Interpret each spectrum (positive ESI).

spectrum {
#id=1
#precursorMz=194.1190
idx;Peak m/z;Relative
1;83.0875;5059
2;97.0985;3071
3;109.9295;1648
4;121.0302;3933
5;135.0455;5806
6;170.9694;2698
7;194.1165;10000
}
Ion formula C11H16NO2+; adduct and structure open. A better scan would help confirm this. Much of the strong signal is not assigned to this ion. Retention time: 282 s.

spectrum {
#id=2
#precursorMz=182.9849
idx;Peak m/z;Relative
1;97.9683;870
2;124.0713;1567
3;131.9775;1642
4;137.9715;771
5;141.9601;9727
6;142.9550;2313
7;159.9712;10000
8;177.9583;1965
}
Likely inorganic or metal-containing ion. Retention time: 275 s.

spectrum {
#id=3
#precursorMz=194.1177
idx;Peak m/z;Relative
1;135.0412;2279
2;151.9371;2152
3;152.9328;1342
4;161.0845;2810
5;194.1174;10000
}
Ion C11H16NO2+, likely [M+H]+ of C11H15NO2; structure open. Retention time: 283 s.

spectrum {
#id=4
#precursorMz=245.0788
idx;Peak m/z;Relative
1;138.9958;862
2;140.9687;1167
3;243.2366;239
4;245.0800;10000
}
Ion formula probably C12H14NaO4+. A better scan would help confirm this. Retention time: 275 s.

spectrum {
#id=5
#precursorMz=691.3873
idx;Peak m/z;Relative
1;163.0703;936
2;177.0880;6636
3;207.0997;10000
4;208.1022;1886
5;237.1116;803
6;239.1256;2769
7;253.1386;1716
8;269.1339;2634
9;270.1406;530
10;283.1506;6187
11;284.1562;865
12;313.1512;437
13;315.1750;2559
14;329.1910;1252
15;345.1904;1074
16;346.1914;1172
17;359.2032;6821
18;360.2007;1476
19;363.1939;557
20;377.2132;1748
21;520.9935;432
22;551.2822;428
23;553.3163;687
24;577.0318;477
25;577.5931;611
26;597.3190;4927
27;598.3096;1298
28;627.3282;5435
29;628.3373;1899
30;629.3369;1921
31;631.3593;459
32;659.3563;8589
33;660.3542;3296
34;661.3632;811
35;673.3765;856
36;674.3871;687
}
Ion C42H51N4O5+, likely [M+H]+ of C42H50N4O5; structure open. A better scan would help confirm this. Retention time: 287 s.
Annotated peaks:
- 163.0703 = C5H11N2O4+
- 177.0880 = C6H13N2O4+
- 207.0997 = C10H13N3O2+•
- 239.1256 = C11H17N3O3+•
- 269.1339 = C21H17+
- 283.1506 = C13H21N3O4+•
- 313.1512 = C13H21N4O5+
- 315.1750 = C23H23O+
- 329.1910 = C24H25O+
- 345.1904 = C18H25N4O3+
- 346.1914 = C22H24N3O+
- 363.1939 = C24H27O3+
- 553.3163 = C34H41N4O3+
- 598.3096 = C39H40N3O3+
- 627.3282 = C40H43N4O3+
- 629.3369 = C41H45N2O4+
- 659.3563 = C41H47N4O4+
- 673.3765 = C42H49N4O4+
Ranked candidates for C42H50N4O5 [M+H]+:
- CCC12CC3CC4(CN5CCC67C(=C(C(=O)OC)CC8(CCOC48)C56)Nc4ccccc47)CN4c5ccccc5C5(CCN(CC(O)C1O)C25)C34 (21%)
- other (79%)

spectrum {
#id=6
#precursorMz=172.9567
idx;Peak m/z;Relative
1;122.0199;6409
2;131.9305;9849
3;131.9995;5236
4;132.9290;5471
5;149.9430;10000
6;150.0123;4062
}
Likely inorganic or metal-containing ion. Retention time: 289 s.

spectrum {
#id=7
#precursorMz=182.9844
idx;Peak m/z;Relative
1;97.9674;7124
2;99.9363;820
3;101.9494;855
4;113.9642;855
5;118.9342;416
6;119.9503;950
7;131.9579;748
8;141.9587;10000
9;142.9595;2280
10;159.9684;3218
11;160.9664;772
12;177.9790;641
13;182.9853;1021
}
Likely inorganic or metal-containing ion. Retention time: 292 s.

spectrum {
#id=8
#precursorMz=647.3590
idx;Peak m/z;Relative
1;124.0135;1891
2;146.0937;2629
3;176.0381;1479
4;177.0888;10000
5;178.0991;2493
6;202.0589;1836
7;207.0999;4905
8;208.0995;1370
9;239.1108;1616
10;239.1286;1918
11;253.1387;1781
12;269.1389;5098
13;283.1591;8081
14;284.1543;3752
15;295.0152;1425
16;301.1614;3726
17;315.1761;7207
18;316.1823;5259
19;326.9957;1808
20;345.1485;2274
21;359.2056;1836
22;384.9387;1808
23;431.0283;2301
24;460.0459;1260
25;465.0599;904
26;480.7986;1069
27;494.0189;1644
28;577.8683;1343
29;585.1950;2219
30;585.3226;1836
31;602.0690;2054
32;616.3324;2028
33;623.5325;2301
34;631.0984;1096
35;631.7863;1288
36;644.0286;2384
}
Ion formula probably C40H47N4O4+. Retention time: 272 s.
Annotated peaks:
- 124.0135 = C4H2N3O2+
- 177.0888 = C9H11N3O+•
- 178.0991 = C11H14O2+•
- 208.0995 = C14H12N2+•
- 269.1389 = C15H17N4O+
- 284.1543 = C22H20+•
- 315.1761 = C23H23O+
- 345.1485 = C23H21O3+
- 359.2056 = C19H27N4O3+
- 585.3226 = C38H41N4O2+

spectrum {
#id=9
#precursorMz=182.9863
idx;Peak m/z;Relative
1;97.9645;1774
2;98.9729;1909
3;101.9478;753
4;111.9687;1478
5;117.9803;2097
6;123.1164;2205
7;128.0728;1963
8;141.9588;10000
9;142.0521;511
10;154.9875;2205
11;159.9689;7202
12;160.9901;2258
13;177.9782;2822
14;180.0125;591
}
Likely inorganic or metal-containing ion. A better scan would help confirm this. Retention time: 277 s.

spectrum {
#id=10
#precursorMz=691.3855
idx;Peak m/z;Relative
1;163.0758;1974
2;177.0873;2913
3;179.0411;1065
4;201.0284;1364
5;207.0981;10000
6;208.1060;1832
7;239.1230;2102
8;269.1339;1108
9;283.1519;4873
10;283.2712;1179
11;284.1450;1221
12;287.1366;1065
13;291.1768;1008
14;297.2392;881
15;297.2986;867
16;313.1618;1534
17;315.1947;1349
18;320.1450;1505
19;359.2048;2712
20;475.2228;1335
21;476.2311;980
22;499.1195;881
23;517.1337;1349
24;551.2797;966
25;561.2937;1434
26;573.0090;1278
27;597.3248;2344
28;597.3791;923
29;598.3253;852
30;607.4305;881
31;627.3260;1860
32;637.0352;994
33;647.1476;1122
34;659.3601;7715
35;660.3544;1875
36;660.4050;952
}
Ion C42H51N4O5+, likely [M+H]+ of C42H50N4O5; structure open. A better scan would help confirm this. Retention time: 290 s.
Annotated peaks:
- 163.0758 = C10H11O2+
- 177.0873 = C6H13N2O4+
- 207.0981 = C7H15N2O5+
- 269.1339 = C21H17+
- 284.1450 = C21H18N+
- 287.1366 = C11H19N4O5+
- 313.1618 = C14H23N3O5+•
- 315.1947 = C20H27O3+
- 320.1450 = C24H18N+
- 475.2228 = C28H31N2O5+
- 476.2311 = C31H30N3O2+
- 551.2797 = C36H39O5+
- 597.3248 = C39H41N4O2+
- 659.3601 = C41H47N4O4+
Ranked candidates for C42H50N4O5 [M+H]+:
- CCC12CC3CC4(CN5CCC67C(=C(C(=O)OC)CC8(CCOC48)C56)Nc4ccccc47)CN4c5ccccc5C5(CCN(CC(O)C1O)C25)C34 (21%)
- other (79%)

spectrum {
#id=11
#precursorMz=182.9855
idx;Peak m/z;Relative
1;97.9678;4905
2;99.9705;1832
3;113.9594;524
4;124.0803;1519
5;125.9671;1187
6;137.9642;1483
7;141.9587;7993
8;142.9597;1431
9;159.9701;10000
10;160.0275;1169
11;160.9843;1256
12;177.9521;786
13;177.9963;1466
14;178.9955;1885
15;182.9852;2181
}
Probably not a sample metabolite as such: iron adduct ion, FeC5H7N2O2+. Retention time: 288 s.

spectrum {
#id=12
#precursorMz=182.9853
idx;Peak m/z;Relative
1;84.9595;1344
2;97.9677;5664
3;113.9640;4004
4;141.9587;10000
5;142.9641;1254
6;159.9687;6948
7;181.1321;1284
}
Likely inorganic or metal-containing ion. Retention time: 290 s.

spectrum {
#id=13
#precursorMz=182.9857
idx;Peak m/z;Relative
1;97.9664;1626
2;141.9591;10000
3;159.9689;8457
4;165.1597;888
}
Probably not a sample metabolite as such: iron adduct ion, FeC5H7N2O2+. Retention time: 289 s.

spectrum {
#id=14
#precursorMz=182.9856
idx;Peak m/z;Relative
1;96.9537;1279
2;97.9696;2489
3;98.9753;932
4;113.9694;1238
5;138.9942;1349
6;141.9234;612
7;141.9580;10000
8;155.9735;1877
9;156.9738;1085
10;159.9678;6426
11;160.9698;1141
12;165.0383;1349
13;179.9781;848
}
Probably not a sample metabolite as such: iron adduct ion, FeC5H7N2O2+. Retention time: 286 s.

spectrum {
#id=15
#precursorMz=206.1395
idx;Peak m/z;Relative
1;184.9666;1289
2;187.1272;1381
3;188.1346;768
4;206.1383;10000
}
Ion formula probably C9H20NO4+. A better scan would help confirm this. Retention time: 280 s.

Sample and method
Sample origin: Homo sapiens
Acquired on: maXis
Sample: material: saliva; extract: methanol-water (4:1); dentition stage: Mixed; method: C18 reverse phase, ESI positive, maXis; clinical group: severe dental caries
Data set: Children Saliva
